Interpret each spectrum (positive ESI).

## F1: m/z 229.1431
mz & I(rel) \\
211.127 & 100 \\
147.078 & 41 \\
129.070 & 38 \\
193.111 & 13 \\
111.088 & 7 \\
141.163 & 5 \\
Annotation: Ion C12H21O4+, likely [M+H]+ of C12H20O4; structure open. Some main peaks are unassigned, so the spectrum may be mixed. Eluted at 1.4 min.

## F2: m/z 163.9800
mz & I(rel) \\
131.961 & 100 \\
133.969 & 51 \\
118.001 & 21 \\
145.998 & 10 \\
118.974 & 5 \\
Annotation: Likely inorganic or metal-containing ion. A better scan would help confirm this. (p = 0.78). Eluted at 1.4 min.

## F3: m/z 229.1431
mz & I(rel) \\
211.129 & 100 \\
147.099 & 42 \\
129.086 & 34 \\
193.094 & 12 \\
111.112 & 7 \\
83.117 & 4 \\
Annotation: Best ion formula, uncertain: C12H21O4+. A better scan would help confirm this. Eluted at 1.4 min.

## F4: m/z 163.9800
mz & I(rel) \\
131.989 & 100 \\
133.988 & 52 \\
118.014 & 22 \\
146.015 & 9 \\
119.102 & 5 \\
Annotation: Likely inorganic or metal-containing ion. A better scan would help confirm this. (p = 0.78). Eluted at 1.4 min.

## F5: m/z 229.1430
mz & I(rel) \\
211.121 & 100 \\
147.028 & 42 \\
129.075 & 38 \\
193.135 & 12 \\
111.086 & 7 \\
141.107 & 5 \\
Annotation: Best ion formula, uncertain: C12H21O4+. A better scan would help confirm this. Some main peaks are unassigned, so the spectrum may be mixed. Eluted at 1.5 min.

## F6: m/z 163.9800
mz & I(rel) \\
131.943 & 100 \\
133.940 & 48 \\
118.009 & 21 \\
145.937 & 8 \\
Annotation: Likely inorganic or metal-containing ion. (p = 0.80). Eluted at 1.5 min.

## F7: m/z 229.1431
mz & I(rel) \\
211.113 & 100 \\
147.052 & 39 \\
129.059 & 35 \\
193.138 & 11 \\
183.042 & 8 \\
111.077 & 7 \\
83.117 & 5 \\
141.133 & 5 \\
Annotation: Best ion formula, uncertain: C12H21O4+. A better scan would help confirm this. Some main peaks are unassigned, so the spectrum may be mixed. Eluted at 1.5 min.

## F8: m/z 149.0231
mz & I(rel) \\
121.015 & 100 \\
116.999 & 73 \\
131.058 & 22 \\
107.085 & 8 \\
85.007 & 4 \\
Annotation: Best ion formula, uncertain: C8H5O3+. A better scan would help confirm this. Some main peaks are unassigned, so the spectrum may be mixed. Eluted at 1.5 min.

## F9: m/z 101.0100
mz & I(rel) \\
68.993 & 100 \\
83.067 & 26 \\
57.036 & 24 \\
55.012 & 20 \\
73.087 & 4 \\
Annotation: Likely inorganic or metal-containing ion. A better scan would help confirm this. (p = 0.78). Eluted at 1.5 min.

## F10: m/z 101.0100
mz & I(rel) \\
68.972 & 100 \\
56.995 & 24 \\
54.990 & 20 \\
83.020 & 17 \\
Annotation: Likely inorganic or metal-containing ion. A better scan would help confirm this. (p = 0.78). Eluted at 1.5 min.

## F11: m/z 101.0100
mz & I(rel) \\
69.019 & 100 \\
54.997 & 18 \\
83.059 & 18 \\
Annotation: Likely inorganic or metal-containing ion. A better scan would help confirm this. (p = 0.78). Eluted at 1.5 min.

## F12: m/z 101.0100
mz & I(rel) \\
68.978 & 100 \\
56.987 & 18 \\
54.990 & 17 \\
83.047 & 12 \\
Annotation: Likely inorganic or metal-containing ion. A better scan would help confirm this. (p = 0.78). Eluted at 1.6 min.

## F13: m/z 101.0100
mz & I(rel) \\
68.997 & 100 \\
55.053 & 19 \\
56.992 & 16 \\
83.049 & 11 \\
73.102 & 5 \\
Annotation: Likely inorganic or metal-containing ion. A better scan would help confirm this. (p = 0.78). Eluted at 1.6 min.

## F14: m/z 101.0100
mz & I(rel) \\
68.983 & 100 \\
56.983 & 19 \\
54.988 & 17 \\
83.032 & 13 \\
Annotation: Likely inorganic or metal-containing ion. A better scan would help confirm this. (p = 0.78). Eluted at 1.6 min.

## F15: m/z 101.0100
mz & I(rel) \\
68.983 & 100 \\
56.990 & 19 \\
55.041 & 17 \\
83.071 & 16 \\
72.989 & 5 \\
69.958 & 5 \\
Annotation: Likely inorganic or metal-containing ion. A better scan would help confirm this. (p = 0.78). Eluted at 1.6 min.

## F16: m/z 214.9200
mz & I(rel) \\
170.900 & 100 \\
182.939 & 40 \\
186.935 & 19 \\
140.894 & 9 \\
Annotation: Likely inorganic or metal-containing ion. A better scan would help confirm this. (p = 0.78). Eluted at 1.6 min.

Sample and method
Organism: Homo sapiens
Acquired on: LTQ Orbitrap Velos (Thermo Scientific)
Study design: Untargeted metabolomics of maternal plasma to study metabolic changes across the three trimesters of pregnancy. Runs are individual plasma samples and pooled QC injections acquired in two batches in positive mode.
This injection: material: maternal plasma
Study: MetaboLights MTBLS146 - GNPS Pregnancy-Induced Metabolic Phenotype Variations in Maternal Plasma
Tags: Homo sapiens
